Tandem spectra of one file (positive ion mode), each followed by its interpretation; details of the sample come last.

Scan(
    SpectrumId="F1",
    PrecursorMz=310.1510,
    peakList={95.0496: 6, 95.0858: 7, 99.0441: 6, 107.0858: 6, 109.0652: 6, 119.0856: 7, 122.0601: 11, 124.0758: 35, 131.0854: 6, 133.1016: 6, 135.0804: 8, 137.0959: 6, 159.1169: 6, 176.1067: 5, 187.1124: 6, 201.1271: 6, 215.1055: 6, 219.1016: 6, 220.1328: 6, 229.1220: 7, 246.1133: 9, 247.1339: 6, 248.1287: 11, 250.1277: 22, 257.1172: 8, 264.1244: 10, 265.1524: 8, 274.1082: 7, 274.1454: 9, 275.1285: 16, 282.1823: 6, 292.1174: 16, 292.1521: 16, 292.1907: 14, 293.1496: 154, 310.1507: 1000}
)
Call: Small ions: 124.0758 C7H10NO+, 122.0601 C7H8NO+. RT 236 s.

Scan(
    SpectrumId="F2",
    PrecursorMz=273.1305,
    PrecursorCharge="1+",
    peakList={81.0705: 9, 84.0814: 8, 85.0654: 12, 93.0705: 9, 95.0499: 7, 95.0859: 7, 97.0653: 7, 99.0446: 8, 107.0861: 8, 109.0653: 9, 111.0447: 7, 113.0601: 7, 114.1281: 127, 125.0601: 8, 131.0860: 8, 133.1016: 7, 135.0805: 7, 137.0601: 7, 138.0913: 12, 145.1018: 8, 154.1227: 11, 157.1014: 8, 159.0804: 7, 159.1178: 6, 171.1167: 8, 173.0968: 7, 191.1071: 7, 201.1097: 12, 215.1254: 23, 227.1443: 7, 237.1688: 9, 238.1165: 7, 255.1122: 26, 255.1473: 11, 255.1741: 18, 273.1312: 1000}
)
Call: Composition C11H22NaO6+; not identified further. This ion alone may not settle the call. RT 239 s.

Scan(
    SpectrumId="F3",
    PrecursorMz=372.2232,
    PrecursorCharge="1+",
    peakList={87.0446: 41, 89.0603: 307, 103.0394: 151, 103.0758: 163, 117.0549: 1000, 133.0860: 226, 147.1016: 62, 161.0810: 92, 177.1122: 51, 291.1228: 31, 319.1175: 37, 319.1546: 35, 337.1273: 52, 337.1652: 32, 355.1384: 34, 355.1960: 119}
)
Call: Likely COC(=O)COCCOCCOCCOCCOCCOCCO (C15H30O9, [M+NH4]+). Class: Carboxylic acids and derivatives. Confidence 0.72. RT 240 s.
Peak assignments: 87.0446: C4H7O2+; 89.0603: C4H9O2+; 103.0394: C4H7O3+; 103.0758: C5H11O2+; 117.0549: C5H9O3+; 147.1016: C7H15O3+; 161.0810: C7H13O4+; 177.1122: C8H17O4+; 355.1960: C15H31O9+
Candidates for C15H30O9 [M+NH4]+, with the chance of each: COC(=O)COCCOCCOCCOCCOCCOCCO: 0.72; O=C(O)CCOCCOCCOCCOCCOCCOCCO: 0.05; none of these: 0.23

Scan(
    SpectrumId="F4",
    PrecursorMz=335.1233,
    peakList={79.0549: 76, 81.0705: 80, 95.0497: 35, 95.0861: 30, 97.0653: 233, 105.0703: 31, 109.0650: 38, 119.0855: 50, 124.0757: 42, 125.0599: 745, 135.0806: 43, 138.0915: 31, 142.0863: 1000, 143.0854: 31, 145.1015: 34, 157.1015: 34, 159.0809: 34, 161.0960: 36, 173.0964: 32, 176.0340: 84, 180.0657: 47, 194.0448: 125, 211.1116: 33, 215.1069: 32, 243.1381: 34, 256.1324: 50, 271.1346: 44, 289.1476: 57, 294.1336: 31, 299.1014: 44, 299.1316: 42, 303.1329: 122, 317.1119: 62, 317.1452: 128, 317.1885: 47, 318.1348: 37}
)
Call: Tentative composition C16H19N2O6+. This scan alone may not settle the call. Confidence 0.78. RT 240 s.
Peak assignments: 79.0549: C6H7+; 81.0705: C6H9+; 97.0653: C6H9O+; 119.0855: C9H11+; 124.0757: C7H10NO+; 125.0599: C7H9O2+; 135.0806: C9H11O+; 142.0863: C7H12NO2+; 176.0340: C9H6NO3+; 180.0657: C9H10NO3+; 194.0448: C9H8NO4+

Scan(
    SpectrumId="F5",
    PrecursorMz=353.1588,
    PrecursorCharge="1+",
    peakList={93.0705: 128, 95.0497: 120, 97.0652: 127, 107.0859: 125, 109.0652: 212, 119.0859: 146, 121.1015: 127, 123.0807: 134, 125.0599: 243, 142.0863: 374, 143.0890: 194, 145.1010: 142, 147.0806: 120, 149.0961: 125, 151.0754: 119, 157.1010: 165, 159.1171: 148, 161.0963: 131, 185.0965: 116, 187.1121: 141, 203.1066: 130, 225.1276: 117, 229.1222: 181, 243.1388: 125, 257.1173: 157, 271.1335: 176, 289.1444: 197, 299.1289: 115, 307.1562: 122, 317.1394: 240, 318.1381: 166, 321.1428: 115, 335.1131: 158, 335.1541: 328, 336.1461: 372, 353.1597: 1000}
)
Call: Likely formula C18H24O7 ([M+H]+, ion C18H25O7+). This scan alone may not settle the call. Confidence 0.87. RT 241 s.
Peak assignments: 93.0705: C7H9+; 95.0497: C6H7O+; 97.0652: C6H9O+; 107.0859: C8H11+; 109.0652: C7H9O+; 119.0859: C9H11+; 123.0807: C8H11O+; 125.0599: C7H9O2+; 147.0806: C10H11O+; 149.0961: C10H13O+; 151.0754: C9H11O2+; 157.1010: C12H13+; 159.1171: C12H15+; 161.0963: C11H13O+; 185.0965: C13H13O+; 187.1121: C13H15O+; 203.1066: C13H15O2+; 225.1276: C16H17O+; 229.1222: C15H17O2+; 243.1388: C16H19O2+; 257.1173: C16H17O3+; 271.1335: C17H19O3+; 289.1444: C17H21O4+; 299.1289: C18H19O4+; 317.1394: C18H21O5+; 353.1597: precursor

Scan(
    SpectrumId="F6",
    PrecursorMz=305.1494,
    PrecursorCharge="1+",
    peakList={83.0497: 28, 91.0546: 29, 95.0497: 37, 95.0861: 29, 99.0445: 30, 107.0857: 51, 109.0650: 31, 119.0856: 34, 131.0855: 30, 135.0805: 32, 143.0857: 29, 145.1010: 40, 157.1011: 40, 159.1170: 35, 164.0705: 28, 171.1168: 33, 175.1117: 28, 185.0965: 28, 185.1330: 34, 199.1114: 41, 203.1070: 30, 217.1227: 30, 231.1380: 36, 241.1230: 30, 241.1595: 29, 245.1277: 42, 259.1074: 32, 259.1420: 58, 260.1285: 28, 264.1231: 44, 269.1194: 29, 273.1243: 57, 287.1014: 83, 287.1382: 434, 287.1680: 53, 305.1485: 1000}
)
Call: Composition C16H21N2O4+; not identified further. RT 241 s.

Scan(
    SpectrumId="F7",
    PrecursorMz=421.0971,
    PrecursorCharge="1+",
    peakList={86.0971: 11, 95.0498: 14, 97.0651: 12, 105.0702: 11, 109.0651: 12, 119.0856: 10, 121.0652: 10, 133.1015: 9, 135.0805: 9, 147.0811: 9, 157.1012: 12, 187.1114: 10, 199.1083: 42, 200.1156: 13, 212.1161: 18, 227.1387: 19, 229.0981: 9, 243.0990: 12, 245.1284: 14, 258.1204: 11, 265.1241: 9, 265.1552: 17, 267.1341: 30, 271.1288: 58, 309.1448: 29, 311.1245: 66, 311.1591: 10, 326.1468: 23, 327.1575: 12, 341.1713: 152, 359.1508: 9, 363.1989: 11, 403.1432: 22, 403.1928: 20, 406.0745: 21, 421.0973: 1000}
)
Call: Small ions: 157.1012 C12H13+, 135.0805 C9H11O+, 121.0652 C8H9O+, 119.0856 C9H11+, 109.0651 C7H9O+, 105.0702 C8H9+, 97.0651 C6H9O+, 95.0498 C6H7O+, 86.0971 C5H12N+. RT 241 s.

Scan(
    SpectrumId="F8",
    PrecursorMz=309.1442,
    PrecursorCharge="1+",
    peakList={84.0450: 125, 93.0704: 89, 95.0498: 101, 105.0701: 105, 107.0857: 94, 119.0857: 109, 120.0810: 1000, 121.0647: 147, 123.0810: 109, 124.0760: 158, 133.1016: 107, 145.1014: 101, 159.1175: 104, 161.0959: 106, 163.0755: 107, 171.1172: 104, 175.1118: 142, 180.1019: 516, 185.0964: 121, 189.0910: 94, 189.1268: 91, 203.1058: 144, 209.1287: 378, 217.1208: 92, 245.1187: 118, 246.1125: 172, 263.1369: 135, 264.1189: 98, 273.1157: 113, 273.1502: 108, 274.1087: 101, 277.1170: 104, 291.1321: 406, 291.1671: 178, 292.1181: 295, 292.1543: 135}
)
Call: Losses from the precursor: NH3 to 292.1181, H2O + NH3 to 274.1087, C5H7NO3 to 180.1019. Small ions: 171.1172 C13H15+, 124.0760 C7H10NO+, 123.0810 C8H11O+, 121.0647 C8H9O+, 120.0810 C8H10N+, 119.0857 C9H11+, 107.0857 C8H11+, 105.0701 C8H9+, 95.0498 C6H7O+, 93.0704 C7H9+, 84.0450 C4H6NO+. Possible markers: 120.0810 (phenylalanine immonium). RT 243 s.

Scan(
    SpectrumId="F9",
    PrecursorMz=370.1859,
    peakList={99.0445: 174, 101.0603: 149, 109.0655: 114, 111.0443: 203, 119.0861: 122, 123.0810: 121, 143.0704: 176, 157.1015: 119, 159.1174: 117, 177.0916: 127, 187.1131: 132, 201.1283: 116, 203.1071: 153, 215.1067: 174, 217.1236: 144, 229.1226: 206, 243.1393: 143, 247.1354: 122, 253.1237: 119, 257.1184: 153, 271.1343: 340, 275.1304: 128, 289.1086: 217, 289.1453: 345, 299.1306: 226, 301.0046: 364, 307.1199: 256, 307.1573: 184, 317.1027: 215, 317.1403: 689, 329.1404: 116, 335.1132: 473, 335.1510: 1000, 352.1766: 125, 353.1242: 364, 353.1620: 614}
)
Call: Likely formula C18H24O7 ([M+NH4]+, ion C18H28NO7+). RT 245 s.

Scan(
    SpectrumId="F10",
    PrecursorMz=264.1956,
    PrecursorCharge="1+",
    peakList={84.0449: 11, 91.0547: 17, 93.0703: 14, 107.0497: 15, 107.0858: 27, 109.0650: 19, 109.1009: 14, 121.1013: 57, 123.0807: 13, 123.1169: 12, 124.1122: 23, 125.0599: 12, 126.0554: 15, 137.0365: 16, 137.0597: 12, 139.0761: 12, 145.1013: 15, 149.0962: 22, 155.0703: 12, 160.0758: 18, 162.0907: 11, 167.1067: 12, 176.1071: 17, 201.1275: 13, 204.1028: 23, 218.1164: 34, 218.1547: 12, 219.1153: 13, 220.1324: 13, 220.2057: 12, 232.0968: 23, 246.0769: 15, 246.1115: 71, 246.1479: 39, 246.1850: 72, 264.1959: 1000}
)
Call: Likely formula C16H25NO2 ([M+H]+, ion C16H26NO2+). Confidence 0.78. RT 246 s.
Peak assignments: 84.0449: C4H6NO+; 91.0547: C7H7+; 93.0703: C7H9+; 107.0497: C7H7O+; 107.0858: C8H11+; 109.0650: C7H9O+; 109.1009: C8H13+; 123.0807: C8H11O+; 123.1169: C9H15+; 124.1122: C8H14N+; 125.0599: C7H9O2+; 126.0554: C6H8NO2+; 137.0597: C8H9O2+; 139.0761: C8H11O2+; 149.0962: C10H13O+; 167.1067: C10H15O2+; 176.1071: C11H14NO+; 201.1275: C14H17O+; 218.1547: C14H20NO+; 220.2057: C15H26N+; 246.1850: C16H24NO+; 264.1959: precursor
Candidates for C16H25NO2 [M+H]+, with the chance of each: Lycodoline, CC1CC2CC(=O)C3CCCN4CCCC2(O)C34C1: 0.06; CC1CC(O)C23CCCN4CCCC42C(=O)CC3C1: 0.06; Fawcettimine, CC1CC2CC(=O)C3CCCN4CCCC23C4(O)C1: 0.04; none of these: 0.84

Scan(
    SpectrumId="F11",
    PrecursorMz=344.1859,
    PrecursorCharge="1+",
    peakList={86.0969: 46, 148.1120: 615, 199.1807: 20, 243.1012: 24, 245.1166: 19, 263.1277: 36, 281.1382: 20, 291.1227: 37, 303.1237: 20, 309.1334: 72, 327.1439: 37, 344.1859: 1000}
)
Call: Tentative composition C20H26NO4+. Confidence 0.83. RT 249 s.
Peak assignments: 86.0969: C5H12N+; 148.1120: C10H14N+; 263.1277: C15H19O4+; 344.1859: precursor

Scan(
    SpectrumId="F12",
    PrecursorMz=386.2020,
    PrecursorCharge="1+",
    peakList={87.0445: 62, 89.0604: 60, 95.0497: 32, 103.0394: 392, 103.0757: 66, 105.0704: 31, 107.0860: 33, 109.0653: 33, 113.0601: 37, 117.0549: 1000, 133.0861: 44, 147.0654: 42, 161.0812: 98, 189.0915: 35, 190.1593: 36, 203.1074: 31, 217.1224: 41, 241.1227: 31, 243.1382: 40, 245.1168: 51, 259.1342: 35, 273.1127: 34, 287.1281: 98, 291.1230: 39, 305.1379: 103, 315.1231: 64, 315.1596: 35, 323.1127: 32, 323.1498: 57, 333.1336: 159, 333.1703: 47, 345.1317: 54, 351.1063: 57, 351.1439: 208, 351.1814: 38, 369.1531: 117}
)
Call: Tentatively COC(=O)COCCOCCOCCOCCOCCOCC(=O)O or a related isomer (C15H28O10, [M+NH4]+). Confidence 0.51. RT 249 s.
Peak assignments: 87.0445: C4H7O2+; 89.0604: C4H9O2+; 103.0394: C4H7O3+; 103.0757: C5H11O2+; 117.0549: C5H9O3+; 147.0654: C6H11O4+; 161.0812: C7H13O4+
Candidates for C15H28O10 [M+NH4]+, with the chance of each: COC(=O)COCCOCCOCCOCCOCCOCC(=O)O: 0.25; none of these: 0.75

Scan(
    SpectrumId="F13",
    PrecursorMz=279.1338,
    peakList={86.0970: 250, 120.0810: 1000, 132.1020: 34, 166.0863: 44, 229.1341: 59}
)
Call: Tentative composition C14H19N2O4+. The call may need more than this one scan. Confidence 0.66. RT 250 s.
Peak assignments: 86.0970: C5H12N+; 120.0810: C8H10N+; 166.0863: C9H12NO2+
Candidates for C14H18N2O4 [M+H]+, with the chance of each: alpha-ribazole, Cc1cc2ncn(C3OC(CO)C(O)C3O)c2cc1C: 0.49; none of these: 0.51

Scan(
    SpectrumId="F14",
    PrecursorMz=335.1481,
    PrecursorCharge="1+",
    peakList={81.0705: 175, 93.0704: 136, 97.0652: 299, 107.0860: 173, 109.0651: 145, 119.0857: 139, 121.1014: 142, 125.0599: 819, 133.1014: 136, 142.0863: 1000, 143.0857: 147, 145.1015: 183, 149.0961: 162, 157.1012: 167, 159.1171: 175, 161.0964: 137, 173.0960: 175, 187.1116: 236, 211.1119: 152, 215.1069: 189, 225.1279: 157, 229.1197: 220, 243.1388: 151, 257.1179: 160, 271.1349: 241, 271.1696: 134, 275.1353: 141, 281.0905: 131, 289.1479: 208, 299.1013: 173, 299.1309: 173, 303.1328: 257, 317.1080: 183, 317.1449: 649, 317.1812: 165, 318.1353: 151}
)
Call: Losses from the precursor: C6H10O5 to 173.0960, C6H8O6 to 159.1171. Small ions: 159.1171 C12H15+, 157.1012 C12H13+, 149.0961 C10H13O+, 143.0857 C11H11+, 142.0863 C7H12NO2+, 125.0599 C7H9O2+, 119.0857 C9H11+, 109.0651 C7H9O+, 107.0860 C8H11+, 97.0652 C6H9O+, 93.0704 C7H9+, 81.0705 C6H9+. RT 251 s.

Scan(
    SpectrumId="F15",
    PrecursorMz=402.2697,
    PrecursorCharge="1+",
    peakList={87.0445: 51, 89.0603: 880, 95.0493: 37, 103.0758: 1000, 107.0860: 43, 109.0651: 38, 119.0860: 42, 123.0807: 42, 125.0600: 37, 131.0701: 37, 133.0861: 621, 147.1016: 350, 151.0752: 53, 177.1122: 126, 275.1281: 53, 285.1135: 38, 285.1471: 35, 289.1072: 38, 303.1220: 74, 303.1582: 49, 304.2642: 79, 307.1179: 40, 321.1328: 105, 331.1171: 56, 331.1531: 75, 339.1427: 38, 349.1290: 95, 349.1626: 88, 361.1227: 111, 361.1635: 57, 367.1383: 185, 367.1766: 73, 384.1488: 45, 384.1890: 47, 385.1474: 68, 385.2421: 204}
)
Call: Tentatively COCCOCCOCCOCCOCCOCCOCCOCCO or a related isomer (C17H36O9, [M+NH4]+). Confidence 0.51. RT 251 s.
Peak assignments: 87.0445: C4H7O2+; 89.0603: C4H9O2+; 103.0758: C5H11O2+; 107.0860: C8H11+; 119.0860: C9H11+; 123.0807: C8H11O+; 147.1016: C7H15O3+; 151.0752: C9H11O2+; 177.1122: C8H17O4+
Candidates for C17H36O9 [M+NH4]+, with the chance of each: COCCOCCOCCOCCOCCOCCOCCOCCO: 0.35; none of these: 0.65

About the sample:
Source given for the study: environmental samples
Instrument: Q Exactive
Preparation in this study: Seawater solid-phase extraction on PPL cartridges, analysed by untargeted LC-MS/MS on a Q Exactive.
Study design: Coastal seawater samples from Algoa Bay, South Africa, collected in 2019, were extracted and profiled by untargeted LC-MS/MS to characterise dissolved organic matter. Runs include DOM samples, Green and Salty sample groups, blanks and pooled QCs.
Extract: PPL solid-phase extraction
Material: coastal sea water DOM
Dataset: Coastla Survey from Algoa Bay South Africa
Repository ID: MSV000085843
